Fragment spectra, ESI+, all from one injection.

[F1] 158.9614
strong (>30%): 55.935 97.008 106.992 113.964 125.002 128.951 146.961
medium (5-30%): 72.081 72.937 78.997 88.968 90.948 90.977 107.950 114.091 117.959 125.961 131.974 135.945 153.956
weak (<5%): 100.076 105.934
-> Reads as inorganic or metal-containing ion. Estimated probability 0.80. Observed at 195 s.

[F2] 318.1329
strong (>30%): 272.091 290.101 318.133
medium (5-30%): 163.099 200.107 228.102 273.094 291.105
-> Ion C17H20NO5+, likely [M+H]+ of C17H19NO5; structure open. Estimated probability 0.88. Observed at 199 s.
Fragment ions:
  200.107: C13H14NO+ (C4H6O4 lost)
  228.102: C14H14NO2+ (C3H6O3 lost)
  272.091: C15H14NO4+ (C2H6O lost)
  290.101: C15H16NO5+ (C2H4 lost)
  318.133: precursor

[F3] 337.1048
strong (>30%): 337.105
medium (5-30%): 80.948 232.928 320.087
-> Tentative composition C20H17O5+. A better scan would help confirm this. Observed at 202 s.

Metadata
Organism: Mus musculus
MS platform: Q Exactive
Study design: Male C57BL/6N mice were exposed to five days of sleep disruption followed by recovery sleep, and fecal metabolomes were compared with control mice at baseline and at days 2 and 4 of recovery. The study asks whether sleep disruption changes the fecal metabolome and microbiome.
Method: C18 UHPLC, Q Exactive, positive mode
Run type: standard
Material: feces
Strain: C57BL/6N
Study: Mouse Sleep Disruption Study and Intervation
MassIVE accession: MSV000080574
